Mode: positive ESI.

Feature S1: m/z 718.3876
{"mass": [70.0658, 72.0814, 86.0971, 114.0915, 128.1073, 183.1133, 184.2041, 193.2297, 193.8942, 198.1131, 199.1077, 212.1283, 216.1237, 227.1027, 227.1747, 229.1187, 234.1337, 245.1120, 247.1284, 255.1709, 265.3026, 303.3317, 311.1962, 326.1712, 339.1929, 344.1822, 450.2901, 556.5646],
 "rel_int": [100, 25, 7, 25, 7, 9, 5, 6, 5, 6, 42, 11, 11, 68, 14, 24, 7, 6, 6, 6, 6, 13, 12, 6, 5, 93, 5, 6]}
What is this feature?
By mass alone: 128.1073 C7H14NO+, 114.0915 C6H12NO+, 86.0971 C5H12N+, 72.0814 C4H10N+, 70.0658 C4H8N+. Formula: undetermined. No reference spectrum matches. Retention 3.0 min.

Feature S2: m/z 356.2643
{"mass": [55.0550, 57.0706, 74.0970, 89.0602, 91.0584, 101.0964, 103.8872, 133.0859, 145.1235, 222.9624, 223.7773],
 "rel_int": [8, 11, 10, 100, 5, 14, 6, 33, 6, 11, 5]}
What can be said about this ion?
[M+NH4]+ of C16H34O7; best candidate, uncertain: CCCCOCCOCCOCCOCCOCCOCCO. Class: Organooxygen compounds. Confidence 0.65. Retention 3.1 min.
Peaks:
- m/z 55.0550 C4H7+
- m/z 57.0706 C4H9+
- m/z 89.0602 C4H9O2+
- m/z 101.0964 C6H13O+
- m/z 133.0859 C6H13O3+
- m/z 145.1235 C8H17O2+
Candidates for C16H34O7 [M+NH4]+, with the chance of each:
- CCCCOCCOCCOCCOCCOCCOCCO 0.65
- other 0.35

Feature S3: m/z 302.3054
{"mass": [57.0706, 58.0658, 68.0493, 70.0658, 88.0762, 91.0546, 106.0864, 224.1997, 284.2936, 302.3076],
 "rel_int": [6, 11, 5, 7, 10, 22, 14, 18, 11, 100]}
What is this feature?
Ion formula C18H40NO2+; adduct and structure open. Confidence 1.00. Retention 4.7 min.
Peaks:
- m/z 57.0706 C4H9+
- m/z 302.3076 C18H40NO2+ (precursor)

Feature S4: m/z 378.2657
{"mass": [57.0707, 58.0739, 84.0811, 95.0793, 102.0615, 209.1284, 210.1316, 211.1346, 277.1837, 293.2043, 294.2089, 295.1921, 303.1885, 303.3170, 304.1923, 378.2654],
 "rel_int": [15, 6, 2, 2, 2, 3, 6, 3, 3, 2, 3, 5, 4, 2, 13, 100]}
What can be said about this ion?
Best ion formula, uncertain: C22H36NO4+. This scan alone may not settle the call. Confidence 0.63. Retention 5.0 min.
Peaks:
- m/z 57.0707 C4H9+
- m/z 84.0811 C5H10N+
- m/z 277.1837 C20H23N+•
- m/z 295.1921 C17H27O4+ (loss of C5H9N)
- m/z 304.1923 C18H26NO3+ (loss of C4H10O)
- m/z 378.2654 C22H36NO4+ (precursor)

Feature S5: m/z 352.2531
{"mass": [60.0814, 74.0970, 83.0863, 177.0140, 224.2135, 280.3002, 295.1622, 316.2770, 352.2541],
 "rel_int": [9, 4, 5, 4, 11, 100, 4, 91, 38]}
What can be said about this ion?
Losses from the precursor: HCl to 316.2770. By mass alone: 83.0863 C6H11+, 60.0814 C3H10N+. Formula: undetermined. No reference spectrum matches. Retention 5.1 min.

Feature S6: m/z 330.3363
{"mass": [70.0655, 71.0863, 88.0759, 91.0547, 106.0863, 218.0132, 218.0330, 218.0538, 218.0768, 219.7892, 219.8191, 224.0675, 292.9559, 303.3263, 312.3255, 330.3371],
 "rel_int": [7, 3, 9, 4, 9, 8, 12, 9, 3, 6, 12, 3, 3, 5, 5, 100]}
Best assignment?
Ion formula C20H44NO2+; adduct and structure open. This scan alone may not settle the call. Retention 5.1 min.

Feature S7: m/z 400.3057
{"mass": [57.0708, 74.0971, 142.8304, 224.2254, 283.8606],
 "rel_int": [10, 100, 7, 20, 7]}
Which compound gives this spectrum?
Best ion formula, uncertain: C22H42NO5+. Confidence 0.90. Retention 5.7 min.
Peaks:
- m/z 57.0708 C4H9+
- m/z 74.0971 C4H12N+

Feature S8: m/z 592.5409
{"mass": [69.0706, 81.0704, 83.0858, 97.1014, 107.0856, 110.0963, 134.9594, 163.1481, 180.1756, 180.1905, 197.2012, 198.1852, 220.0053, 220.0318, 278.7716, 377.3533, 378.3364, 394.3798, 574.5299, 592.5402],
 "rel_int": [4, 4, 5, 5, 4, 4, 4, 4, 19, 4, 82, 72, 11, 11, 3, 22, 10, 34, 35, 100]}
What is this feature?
[M+H]+ of C36H69N3O3; best candidate, uncertain: 1,14,27-triazacyclononatriacontane-2,15,28-trione, O=C1CCCCCCCCCCCNC(=O)CCCCCCCCCCCNC(=O)CCCCCCCCCCCN1. Confidence 0.54. Retention 6.0 min.
Peaks:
- m/z 69.0706 C5H9+
- m/z 81.0704 C6H9+
- m/z 83.0858 C6H11+
- m/z 97.1014 C7H13+
- m/z 107.0856 C8H11+
- m/z 110.0963 C7H12N+
- m/z 163.1481 C12H19+
- m/z 180.1756 C12H22N+
- m/z 197.2012 C12H25N2+
- m/z 198.1852 C12H24NO+
- m/z 377.3533 C24H45N2O+
- m/z 378.3364 C24H44NO2+
- m/z 394.3798 C24H48N3O+
- m/z 574.5299 C36H68N3O2+ (loss of H2O)
- m/z 592.5402 C36H70N3O3+ (precursor)
Candidates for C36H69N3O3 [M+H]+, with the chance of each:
- 1,14,27-triazacyclononatriacontane-2,15,28-trione, O=C1CCCCCCCCCCCNC(=O)CCCCCCCCCCCNC(=O)CCCCCCCCCCCN1 0.54
- other 0.46

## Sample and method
Organisms in the study include: Botrytis cinerea, Bacillus subtilis
Instrument: Q Exactive HF
Method: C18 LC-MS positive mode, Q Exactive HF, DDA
Data set: Botrytis-Bacillus - Interaction
Accession: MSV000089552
